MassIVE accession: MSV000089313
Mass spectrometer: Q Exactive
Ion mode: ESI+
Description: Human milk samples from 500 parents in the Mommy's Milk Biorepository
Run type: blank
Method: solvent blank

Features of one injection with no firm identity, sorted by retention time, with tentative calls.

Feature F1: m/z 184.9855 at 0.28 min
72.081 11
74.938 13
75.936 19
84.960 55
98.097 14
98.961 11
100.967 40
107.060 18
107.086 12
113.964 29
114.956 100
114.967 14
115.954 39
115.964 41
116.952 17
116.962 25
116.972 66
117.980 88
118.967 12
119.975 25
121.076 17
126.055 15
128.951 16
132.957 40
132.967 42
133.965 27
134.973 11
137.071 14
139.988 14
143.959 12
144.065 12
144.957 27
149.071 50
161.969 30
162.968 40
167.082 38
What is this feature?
Reads as inorganic or metal-containing ion.

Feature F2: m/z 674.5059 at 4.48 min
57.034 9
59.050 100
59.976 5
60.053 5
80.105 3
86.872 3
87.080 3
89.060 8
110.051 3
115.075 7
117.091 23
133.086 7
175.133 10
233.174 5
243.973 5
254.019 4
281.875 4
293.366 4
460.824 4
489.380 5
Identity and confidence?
Likely PPG (11), CC(O)COC(C)COC(C)COC(C)COC(C)COC(C)COC(C)COC(C)COC(C)COC(C)COC(C)CO (C33H68O12, [M+NH4]+). Likely class: Organooxygen compounds.
Chance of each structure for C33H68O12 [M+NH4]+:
  PPG (11), CC(O)COC(C)COC(C)COC(C)COC(C)COC(C)COC(C)COC(C)COC(C)COC(C)COC(C)CO (85%)
  none of these (15%)
Peak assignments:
  175.133 = C9H19O3+
  133.086 = C6H13O3+
  117.091 = C6H13O2+
  115.075 = C6H11O2+
  89.060 = C4H9O2+ (piece *COC(C)CO)
  59.050 = C3H7O+
  57.034 = C3H5O+

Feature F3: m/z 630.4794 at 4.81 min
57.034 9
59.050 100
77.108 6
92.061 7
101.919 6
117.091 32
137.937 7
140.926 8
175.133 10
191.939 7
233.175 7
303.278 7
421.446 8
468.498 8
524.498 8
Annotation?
C31H68NO11+; most likely C31H64O11 as [M+NH4]+. No structure assigned. Likely class: Organooxygen compounds. A better scan would help confirm this.
Chance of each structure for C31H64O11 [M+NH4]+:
  COC(C)COC(C)COC(C)COC(C)COC(C)COC(C)COC(C)COC(C)COC(C)COC(C)CO (8%)
  COCC(C)OCC(C)OCC(C)OCC(C)OCC(C)OCC(C)OCC(C)OCC(C)OCC(C)OCC(C)O (in silico) (3%)
  none of these (89%)
Peak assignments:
  233.175 = C12H25O4+
  175.133 = C9H19O3+
  117.091 = C6H13O2+
  59.050 = C3H7O+
  57.034 = C3H5O+

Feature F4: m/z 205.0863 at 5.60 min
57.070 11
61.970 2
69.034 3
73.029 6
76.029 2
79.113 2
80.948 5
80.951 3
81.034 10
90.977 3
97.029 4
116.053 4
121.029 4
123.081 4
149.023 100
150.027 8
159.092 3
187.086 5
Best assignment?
C12H13O3+; most likely C12H12O3 as [M+H]+. No structure assigned.
Peak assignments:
  149.023 = C8H5O3+ (C4H8 lost)
  123.081 = C8H11O+ (C4H2O2 lost)
  121.029 = C7H5O2+ (C5H8O lost)
  97.029 = C5H5O2+
  81.034 = C5H5O+
  73.029 = C3H5O2+
  57.070 = C4H9+

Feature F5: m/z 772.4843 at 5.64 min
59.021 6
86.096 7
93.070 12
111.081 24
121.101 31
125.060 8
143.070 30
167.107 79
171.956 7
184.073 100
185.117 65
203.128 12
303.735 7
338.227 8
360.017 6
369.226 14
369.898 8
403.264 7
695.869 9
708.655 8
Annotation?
Low-mass fragments fit 143.070 C7H11O3+, 125.060 C7H9O2+, 121.101 C9H13+, 111.081 C7H11O+, 93.070 C7H9+, 86.096 C5H12N+.

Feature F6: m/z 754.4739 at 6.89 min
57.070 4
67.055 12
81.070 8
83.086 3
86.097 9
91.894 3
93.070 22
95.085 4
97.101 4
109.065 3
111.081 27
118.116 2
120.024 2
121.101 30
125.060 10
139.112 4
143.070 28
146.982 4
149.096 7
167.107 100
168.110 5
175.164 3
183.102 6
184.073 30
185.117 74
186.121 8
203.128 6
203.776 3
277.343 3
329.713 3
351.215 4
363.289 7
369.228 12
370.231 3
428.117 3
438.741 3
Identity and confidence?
Low-mass fragments fit 149.096 C10H13O+, 143.070 C7H11O3+, 125.060 C7H9O2+, 121.101 C9H13+, 111.081 C7H11O+, 93.070 C7H9+, 86.097 C5H12N+, 81.070 C6H9+, 67.055 C5H7+.

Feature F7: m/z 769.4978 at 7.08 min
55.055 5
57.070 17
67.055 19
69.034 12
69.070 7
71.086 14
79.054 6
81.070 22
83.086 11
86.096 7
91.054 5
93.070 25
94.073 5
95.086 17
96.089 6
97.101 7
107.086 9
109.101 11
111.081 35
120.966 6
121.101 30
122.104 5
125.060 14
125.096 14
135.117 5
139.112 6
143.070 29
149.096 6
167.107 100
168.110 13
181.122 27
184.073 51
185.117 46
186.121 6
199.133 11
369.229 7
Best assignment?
Low-mass fragments fit 149.096 C10H13O+, 143.070 C7H11O3+, 139.112 C9H15O+, 135.117 C10H15+, 125.096 C8H13O+, 125.060 C7H9O2+, 121.101 C9H13+, 111.081 C7H11O+, 109.101 C8H13+, 107.086 C8H11+, 97.101 C7H13+, 95.086 C7H11+, 93.070 C7H9+, 86.096 C5H12N+, 83.086 C6H11+, 81.070 C6H9+, 79.054 C6H7+, 71.086 C5H11+, 69.070 C5H9+, 69.034 C4H5O+, 67.055 C5H7+, 57.070 C4H9+, 55.055 C4H7+.

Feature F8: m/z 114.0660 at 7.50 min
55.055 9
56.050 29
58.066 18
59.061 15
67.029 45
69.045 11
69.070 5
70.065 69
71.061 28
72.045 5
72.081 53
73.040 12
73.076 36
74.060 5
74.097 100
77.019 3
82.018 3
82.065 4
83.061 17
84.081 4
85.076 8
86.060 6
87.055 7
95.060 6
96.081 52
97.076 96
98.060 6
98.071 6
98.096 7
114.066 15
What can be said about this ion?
C4H8N3O+; most likely C4H7N3O as [M+H]+. No structure assigned.

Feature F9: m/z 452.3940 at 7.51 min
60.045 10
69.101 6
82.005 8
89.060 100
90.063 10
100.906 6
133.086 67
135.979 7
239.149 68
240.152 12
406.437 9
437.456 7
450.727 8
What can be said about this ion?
Likely CCCCCCCCCCCCCCOCCOCCOCCOCCOCCO or a close isomer (C24H50O6, [M+NH4]+). Likely class: Organooxygen compounds.
Chance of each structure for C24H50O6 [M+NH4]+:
  CCCCCCCCCCCCCCOCCOCCOCCOCCOCCO (72%)
  none of these (28%)
Peak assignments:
  239.149 = C10H23O6+

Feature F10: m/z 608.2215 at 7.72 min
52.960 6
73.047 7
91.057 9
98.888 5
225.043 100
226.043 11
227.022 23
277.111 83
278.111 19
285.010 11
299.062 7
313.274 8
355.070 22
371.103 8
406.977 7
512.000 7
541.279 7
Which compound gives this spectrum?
Reads as siloxane background ion.
